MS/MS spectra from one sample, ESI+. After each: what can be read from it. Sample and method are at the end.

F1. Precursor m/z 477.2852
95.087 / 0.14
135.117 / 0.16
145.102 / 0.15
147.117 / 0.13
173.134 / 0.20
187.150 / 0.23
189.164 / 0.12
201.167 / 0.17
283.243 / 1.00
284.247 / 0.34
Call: Best ion formula, uncertain: C27H41O7+. Retention time: 287 s.
Fragment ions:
m/z 283.243 C21H31+
m/z 189.164 C14H21+
m/z 187.150 C14H19+
m/z 173.134 C13H17+
m/z 147.117 C11H15+
m/z 145.102 C11H13+
m/z 135.117 C10H15+
m/z 95.087 C7H11+
Ranked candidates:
CC(OC1OC(C(=O)O)C(O)C(O)C1O)C1CCC2C3CC(O)C4CC(O)CCC4(C)C3CCC12C as [M+H-2H2O]+ (6%)
CC(=O)C1CCC2C3CCC4CC(OC5OC(C(=O)O)C(O)C(O)C5O)CCC4(C)C3CCC12C as [M+H-H2O]+ (in silico) (5%)
something else (89%)

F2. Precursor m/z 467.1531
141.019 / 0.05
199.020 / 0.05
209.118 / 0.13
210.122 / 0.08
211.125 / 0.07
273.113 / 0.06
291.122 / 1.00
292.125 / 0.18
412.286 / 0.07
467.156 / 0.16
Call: C20H28NaO11+; most likely C20H28O11 as [M+Na]+. No structure assigned. This scan alone may not settle the call. Retention time: 288 s.
Fragment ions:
m/z 467.156 precursor
m/z 291.122 C14H20NaO5+
m/z 273.113 C16H17O4+
m/z 209.118 C12H17O3+
m/z 141.019 C6H5O4+
Ranked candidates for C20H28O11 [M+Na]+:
CC12CCC(C(=O)OC3OC(C(=O)O)C(O)C(O)C3O)C(CCC(=O)O)C1CCC2=O (19%)
something else (81%)

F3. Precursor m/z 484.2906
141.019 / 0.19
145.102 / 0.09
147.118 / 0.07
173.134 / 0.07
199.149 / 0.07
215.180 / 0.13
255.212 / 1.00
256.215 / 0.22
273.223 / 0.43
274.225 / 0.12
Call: Likely Androsterone glucuronide, CC12CCC3C(CCC4CC(OC5OC(C(=O)O)C(O)C(O)C5O)CCC43C)C1CCC2=O or a close isomer (C25H38O8, [M+NH4]+). Class: Steroids and steroid derivatives. Retention time: 289 s.
Fragment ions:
m/z 273.223 C19H29O+
m/z 255.212 C19H27+
m/z 215.180 C16H23+
m/z 199.149 C15H19+
m/z 173.134 C13H17+
m/z 147.118 C11H15+
m/z 145.102 C11H13+
m/z 141.019 C6H5O4+
Ranked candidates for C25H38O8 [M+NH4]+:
Androsterone glucuronide, CC12CCC3C(CCC4CC(OC5OC(C(=O)O)C(O)C(O)C5O)CCC43C)C1CCC2=O (75%)
5alpha-dihydrotestosterone 17-O-(beta-glucuronate), CC12CCC(=O)CC1CCC1C2CCC2(C)C(OC3OC(C(=O)O)C(O)C(O)C3O)CCC12 (5%)
something else (20%)

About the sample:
Organism: Homo sapiens
MS platform: maXis
Preparation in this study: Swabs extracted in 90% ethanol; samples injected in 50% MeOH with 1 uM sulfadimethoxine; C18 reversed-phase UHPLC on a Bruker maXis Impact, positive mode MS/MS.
Material: urine
Clinical group: pregnant
Method: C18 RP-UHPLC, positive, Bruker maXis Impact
Treatment: before probiotic supplement
Project: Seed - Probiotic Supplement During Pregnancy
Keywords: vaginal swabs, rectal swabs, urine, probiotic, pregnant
